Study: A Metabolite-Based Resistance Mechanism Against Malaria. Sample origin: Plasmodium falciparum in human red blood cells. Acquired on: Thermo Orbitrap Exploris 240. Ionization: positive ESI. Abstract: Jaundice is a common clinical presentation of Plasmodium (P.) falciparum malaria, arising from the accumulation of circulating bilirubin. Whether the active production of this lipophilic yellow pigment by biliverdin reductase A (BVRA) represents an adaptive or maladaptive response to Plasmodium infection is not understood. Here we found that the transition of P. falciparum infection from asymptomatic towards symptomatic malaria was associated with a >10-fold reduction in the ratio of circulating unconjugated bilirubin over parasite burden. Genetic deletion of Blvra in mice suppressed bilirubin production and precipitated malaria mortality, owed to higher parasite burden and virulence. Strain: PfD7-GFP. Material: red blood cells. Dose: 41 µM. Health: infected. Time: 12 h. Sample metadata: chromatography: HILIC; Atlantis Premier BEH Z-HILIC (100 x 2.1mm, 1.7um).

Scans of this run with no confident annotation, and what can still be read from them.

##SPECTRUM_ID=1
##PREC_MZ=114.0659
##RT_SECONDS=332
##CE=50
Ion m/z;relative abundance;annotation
44.049;71.2;C2H6N+ (loss of C2H2N2O)
72.081;7.2;
111.096;7.6;
114.066;100.0;precursor
Result: Ion C4H8N3O+, likely [M+H]+ of C4H7N3O; structure open.
Candidates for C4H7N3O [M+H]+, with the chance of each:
- Creatinine, CN1CC(=O)NC1=N, p=0.37
- not listed, p=0.63

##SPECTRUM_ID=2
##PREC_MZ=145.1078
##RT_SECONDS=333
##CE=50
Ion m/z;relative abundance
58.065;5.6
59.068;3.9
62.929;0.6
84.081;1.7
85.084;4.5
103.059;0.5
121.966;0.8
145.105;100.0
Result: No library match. No confident formula. By mass alone: 84.081 C5H10N+, 58.065 C3H8N+. Possible markers: 84.081 (lysine or pipecolate immonium).

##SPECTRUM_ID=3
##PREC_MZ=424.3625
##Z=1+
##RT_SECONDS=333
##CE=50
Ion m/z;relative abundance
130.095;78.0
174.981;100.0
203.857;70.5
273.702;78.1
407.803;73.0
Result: Tentative composition C22H50NO6+. A better scan would help confirm this. Some main peaks are unassigned, so the spectrum may be mixed.

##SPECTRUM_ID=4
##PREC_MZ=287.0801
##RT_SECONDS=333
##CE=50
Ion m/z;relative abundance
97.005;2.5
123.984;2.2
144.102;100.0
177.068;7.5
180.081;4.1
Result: Tentative composition C9H21O6P2+. A better scan would help confirm this. Some main peaks are unassigned, so the spectrum may be mixed. The spectrum may be mixed.

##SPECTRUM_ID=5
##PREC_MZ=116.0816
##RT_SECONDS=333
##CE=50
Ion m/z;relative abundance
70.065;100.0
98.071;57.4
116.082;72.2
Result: Ion C4H10N3O+, likely [M+H]+ of C4H9N3O; structure open. The spectrum may be mixed.

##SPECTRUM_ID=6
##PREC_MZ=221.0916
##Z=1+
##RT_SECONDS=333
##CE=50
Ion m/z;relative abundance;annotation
82.029;2.3;
94.065;4.4;C6H8N+
130.065;49.9;C9H8N+ (loss of C2H5NO3)
132.044;46.0;C8H6NO+ (loss of C3H7NO2)
157.076;27.3;C10H9N2+ (loss of CH2O2 + H2O)
158.060;77.6;C10H8NO+ (loss of CH5NO2)
175.086;100.0;C10H11N2O+ (loss of CH2O2)
204.066;3.6;
221.092;17.7;precursor
Result: [M+H]+ of C11H12N2O3; best candidate, uncertain: Oxindolylalanine, NC(CC1C(=O)Nc2ccccc21)C(=O)O.
Candidates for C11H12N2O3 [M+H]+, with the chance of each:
- Oxindolylalanine, NC(CC1C(=O)Nc2ccccc21)C(=O)O, p=0.64
- O=C(O)C1CC2c3ccccc3NOC2N1, p=0.04
- 2-(3-amino-2-oxo-3,4-dihydro-1H-quinolin-4-yl)acetic acid, NC1C(=O)Nc2ccccc2C1CC(=O)O, p=0.04
- O=C(O)C1CC2(O)c3ccccc3NC2N1, p=0.03
- not listed, p=0.25

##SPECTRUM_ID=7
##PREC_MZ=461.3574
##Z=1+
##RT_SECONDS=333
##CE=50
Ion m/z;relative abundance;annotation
86.096;100.0;C5H12N+
132.102;29.8;C6H14NO2+
161.823;17.6;
259.040;19.0;
Result: Tentative composition C24H49N2O6+.

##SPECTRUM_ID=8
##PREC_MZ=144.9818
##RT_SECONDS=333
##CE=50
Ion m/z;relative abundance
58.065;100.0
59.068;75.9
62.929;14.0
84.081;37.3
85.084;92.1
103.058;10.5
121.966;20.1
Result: Reads as inorganic or metal-containing ion. A better scan would help confirm this. The spectrum may be mixed.

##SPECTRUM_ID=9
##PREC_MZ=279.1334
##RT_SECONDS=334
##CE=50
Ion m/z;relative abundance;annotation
60.081;48.3;C3H10N+
146.061;40.7;C9H8NO+
148.039;100.0;C8H6NO2+
174.054;29.4;C10H8NO2+
259.201;23.3;
279.134;46.9;precursor
Result: Tentative composition C14H19N2O4+.

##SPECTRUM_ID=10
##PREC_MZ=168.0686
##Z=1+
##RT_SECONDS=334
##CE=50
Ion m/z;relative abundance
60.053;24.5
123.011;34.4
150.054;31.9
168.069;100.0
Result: Tentative composition C5H14NO3S+.

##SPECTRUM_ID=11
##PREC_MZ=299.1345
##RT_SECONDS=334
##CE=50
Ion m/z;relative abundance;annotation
84.044;100.0;C4H6NO+
90.921;9.2;
101.071;13.2;C4H9N2O+
148.140;8.9;
Result: Tentative composition C12H19N4O5+.

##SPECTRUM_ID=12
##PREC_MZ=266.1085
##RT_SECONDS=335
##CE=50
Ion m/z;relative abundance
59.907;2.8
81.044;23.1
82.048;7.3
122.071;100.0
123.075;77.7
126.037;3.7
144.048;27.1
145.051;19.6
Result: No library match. No confident formula. By mass alone: 122.071 C6H8N3+, 81.044 C4H5N2+. The spectrum may be mixed.

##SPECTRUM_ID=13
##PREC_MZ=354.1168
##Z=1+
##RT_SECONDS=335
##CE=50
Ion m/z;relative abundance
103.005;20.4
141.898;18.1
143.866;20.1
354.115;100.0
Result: The ion is C12H21KN5O5+. This ion alone may not settle the call.

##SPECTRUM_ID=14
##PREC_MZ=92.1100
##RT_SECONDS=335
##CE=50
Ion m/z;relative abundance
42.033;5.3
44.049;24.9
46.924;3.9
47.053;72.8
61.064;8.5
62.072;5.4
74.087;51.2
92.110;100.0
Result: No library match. No confident formula. Mass differences fit C2H7N to 47.053.

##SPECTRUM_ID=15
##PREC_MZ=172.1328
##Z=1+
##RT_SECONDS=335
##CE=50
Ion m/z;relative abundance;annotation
58.065;8.4;C3H8N+
67.054;7.6;C5H7+
81.070;5.1;C6H9+ (loss of C3H9NO2)
93.978;4.3;
126.101;14.2;
172.133;100.0;precursor
Result: The ion is C9H18NO2+.
Candidates, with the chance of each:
- 4-cyclopropyl-1-methyl-1-oxidopiperidin-1-ium-4-ol, C[N+]1([O-])CCC(O)(C2CC2)CC1 as [M+H]+, p=0.09
- Levodione, CC1CC(=O)CC(C)(C)C1=O as [M+NH4]+, p=0.04
- not listed, p=0.87

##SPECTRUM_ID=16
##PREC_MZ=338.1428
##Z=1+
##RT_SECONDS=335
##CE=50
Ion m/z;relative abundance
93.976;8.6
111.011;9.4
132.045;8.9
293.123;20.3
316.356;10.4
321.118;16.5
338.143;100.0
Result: The ion is C12H21N5NaO5+. A better scan would help confirm this.

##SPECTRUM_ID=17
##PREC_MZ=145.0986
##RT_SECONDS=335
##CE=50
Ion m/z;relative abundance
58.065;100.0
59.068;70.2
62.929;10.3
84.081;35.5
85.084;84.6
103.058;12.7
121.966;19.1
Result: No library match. No confident formula. By mass alone: 84.081 C5H10N+, 58.065 C3H8N+. Possible markers: 84.081 (lysine or pipecolate immonium). The spectrum may be mixed.

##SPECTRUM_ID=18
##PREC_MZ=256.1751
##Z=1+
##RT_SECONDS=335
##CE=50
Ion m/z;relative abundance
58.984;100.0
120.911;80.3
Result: Tentative composition C10H26NO6+. This ion alone may not settle the call.

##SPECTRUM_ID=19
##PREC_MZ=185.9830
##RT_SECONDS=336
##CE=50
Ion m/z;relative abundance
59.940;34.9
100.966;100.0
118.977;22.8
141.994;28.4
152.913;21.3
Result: Reads as inorganic or metal-containing ion.

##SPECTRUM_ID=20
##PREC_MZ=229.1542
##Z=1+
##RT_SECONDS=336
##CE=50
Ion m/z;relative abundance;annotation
70.065;53.0;C4H8N+
93.008;9.0;C4HN2O+
142.086;61.7;C7H12NO2+ (loss of C4H9NO)
229.154;100.0;precursor
Result: Ion C11H21N2O3+, likely [M+H]+ of C11H20N2O3; structure open. Class: Carboxylic acids and derivatives.

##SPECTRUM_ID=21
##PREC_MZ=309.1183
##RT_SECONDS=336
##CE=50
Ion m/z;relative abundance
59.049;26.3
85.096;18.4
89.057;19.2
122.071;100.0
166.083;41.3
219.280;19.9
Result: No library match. No confident formula. By mass alone: 122.071 C6H8N3+, 59.049 C3H7O+.

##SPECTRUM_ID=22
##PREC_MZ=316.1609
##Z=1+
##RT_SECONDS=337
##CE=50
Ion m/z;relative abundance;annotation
60.044;5.8;C2H6NO+
83.060;5.7;C4H7N2+
84.044;100.0;C4H6NO+
101.071;22.6;C4H9N2O+
128.081;10.0;C5H10N3O+
129.066;23.6;C5H9N2O2+
143.082;5.6;C6H11N2O2+
146.092;10.7;C5H12N3O2+
171.076;9.6;C7H11N2O3+
Result: [M+H]+ of C12H21N5O5; probably N2-Acetyl-glutaminyl-glutamamide, CC(=O)NC(CCC(N)=O)C(=O)NC(CCC(N)=O)C(N)=O or a near isomer. Class: Carboxylic acids and derivatives.
Candidates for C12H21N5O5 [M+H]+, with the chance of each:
- N2-Acetyl-glutaminyl-glutamamide, CC(=O)NC(CCC(N)=O)C(=O)NC(CCC(N)=O)C(N)=O, p=0.78
- not listed, p=0.22

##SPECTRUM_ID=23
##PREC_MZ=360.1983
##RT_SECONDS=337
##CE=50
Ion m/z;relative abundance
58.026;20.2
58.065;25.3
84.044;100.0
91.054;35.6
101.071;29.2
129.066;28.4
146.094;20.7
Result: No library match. Formula candidates: C13H26N7O5+ (score 0.31, explains 89%); C21H30NO2S+ (score 0.13, explains 51%). By mass alone: 129.066 C5H9N2O2+, 101.071 C4H9N2O+, 91.054 C7H7+, 84.044 C4H6NO+, 58.065 C3H8N+. Possible markers: 91.054 (benzyl or tropylium), 84.044 (glutamate or glutamine fragment).

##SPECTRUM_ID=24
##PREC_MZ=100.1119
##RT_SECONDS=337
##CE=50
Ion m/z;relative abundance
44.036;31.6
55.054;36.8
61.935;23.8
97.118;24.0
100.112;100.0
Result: The ion is C6H14N+.

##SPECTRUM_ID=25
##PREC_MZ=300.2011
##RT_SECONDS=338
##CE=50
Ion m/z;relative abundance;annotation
83.073;46.4;
84.044;100.0;
85.048;77.7;
89.060;61.7;C4H9O2+
Result: The ion is C12H30NO7+. A better scan would help confirm this.
